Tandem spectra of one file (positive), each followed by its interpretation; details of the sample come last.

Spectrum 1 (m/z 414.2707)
(399.266, 11), (177.115, 18) "C11H15NO+•", (133.086, 50) "C6H13O3+", (115.077, 10), (101.061, 11) "C5H9O2+", (89.060, 100) "C4H9O2+", (87.045, 9) "C4H7O2+", (86.097, 18)
-> Ion formula probably C18H40NO9+. The call may need more than this one scan. Estimated probability 0.58. Retention time: 2.4 min.
Possible structures (probability): C=COCCOCCOCCOCCOCCOCCOCCOCCO as [M+NH4]+: 0.07; NCCOCCOCCOCCOCCOCCOCCOCCOCCO as [M+H]+: 0.04; something else: 0.89

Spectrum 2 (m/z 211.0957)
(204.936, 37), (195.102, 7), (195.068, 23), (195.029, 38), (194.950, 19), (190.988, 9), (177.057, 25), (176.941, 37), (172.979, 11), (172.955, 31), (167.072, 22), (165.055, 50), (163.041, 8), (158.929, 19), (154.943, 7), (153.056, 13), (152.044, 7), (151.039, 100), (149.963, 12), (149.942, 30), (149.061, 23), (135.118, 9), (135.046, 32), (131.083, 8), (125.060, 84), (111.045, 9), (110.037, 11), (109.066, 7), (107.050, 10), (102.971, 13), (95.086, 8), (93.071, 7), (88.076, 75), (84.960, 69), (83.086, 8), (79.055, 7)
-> Ion formula probably C11H15O4+. The call may need more than this one scan. Much of the strong signal is not assigned to this ion. Retention time: 0.9 min.

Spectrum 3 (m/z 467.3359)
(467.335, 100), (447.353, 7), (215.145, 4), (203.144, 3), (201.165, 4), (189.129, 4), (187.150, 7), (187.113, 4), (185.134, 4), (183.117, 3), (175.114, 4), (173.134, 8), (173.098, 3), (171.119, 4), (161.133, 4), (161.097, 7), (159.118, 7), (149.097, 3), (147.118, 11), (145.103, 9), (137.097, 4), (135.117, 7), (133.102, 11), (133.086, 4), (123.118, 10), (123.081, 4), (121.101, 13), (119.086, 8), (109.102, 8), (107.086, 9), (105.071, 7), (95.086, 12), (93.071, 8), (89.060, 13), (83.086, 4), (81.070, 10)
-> Fragments with one fitting formula: 161.133 C12H17+, 137.097 C9H13O+, 135.117 C10H15+, 133.102 C10H13+, 133.086 C6H13O3+, 123.118 C9H15+, 123.081 C8H11O+, 121.101 C9H13+, 119.086 C9H11+, 109.102 C8H13+, 107.086 C8H11+, 105.071 C8H9+, 95.086 C7H11+, 93.071 C7H9+, 89.060 C4H9O2+, 83.086 C6H11+, 81.070 C6H9+. No formula scored well. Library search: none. Retention time: 4.9 min.

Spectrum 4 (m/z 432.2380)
(377.312, 6), (359.303, 5), (133.103, 5), (133.087, 5), (129.056, 6), (121.102, 5), (121.065, 28) "C8H9O+", (109.103, 5), (107.087, 5), (106.074, 9), (105.070, 100) "C8H9+", (95.086, 6) "C7H11+", (93.070, 9) "C7H9+", (89.060, 10), (81.071, 4) "C6H9+"
-> Ion C24H34NO6+, likely [M+NH4]+ of C24H30O6; structure open. A better scan would help confirm this. Estimated probability 0.92. Retention time: 4.5 min.

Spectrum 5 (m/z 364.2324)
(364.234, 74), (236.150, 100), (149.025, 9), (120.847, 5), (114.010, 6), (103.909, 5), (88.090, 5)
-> Candidate ion formulas, none certain: C17H34NO7+ (score 0.11, explains 56%). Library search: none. Retention time: 2.2 min.

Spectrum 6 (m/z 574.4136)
(447.353, 5), (173.119, 5), (133.087, 15), (117.092, 9) "C6H13O2+", (116.080, 5), (115.075, 100) "C6H11O2+", (97.065, 30) "C6H9O+", (95.087, 12) "C7H11+", (89.060, 21) "C4H9O2+", (81.071, 12) "C6H9+"
-> Ion C27H60NO11+, likely [M+NH4]+ of C27H56O11; structure open. Class: Organooxygen compounds. A better scan would help confirm this. Estimated probability 0.76. Retention time: 3.8 min.
Possible structures for C27H56O11 [M+NH4]+ (probability): CC(CO)OCC(C)OCC(C)OCC(C)OCC(C)OCC(C)OCC(C)OCCOCCOCCO (in silico): 0.10; something else: 0.90

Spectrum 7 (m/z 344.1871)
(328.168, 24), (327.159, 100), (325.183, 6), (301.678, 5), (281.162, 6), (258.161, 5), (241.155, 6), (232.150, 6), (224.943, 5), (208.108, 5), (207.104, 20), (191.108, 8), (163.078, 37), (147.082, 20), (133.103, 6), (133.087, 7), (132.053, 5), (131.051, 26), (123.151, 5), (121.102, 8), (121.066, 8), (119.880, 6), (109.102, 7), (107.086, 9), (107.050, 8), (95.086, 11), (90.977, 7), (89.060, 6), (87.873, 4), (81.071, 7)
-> Mass differences fit NH3 to 327.159. Fragments with one fitting formula: 121.102 C9H13+, 95.086 C7H11+, 89.060 C4H9O2+. No formula scored well. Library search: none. Retention time: 4.6 min.

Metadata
Species: Zea mays
Instrument: Q-Exactive
Preparation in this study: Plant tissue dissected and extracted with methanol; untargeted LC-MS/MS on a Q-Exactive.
Sample: extract: methanol; treatment: untreated control; material: corn plant tissue
Title: Corn-Bacillus Interaction V
Keywords: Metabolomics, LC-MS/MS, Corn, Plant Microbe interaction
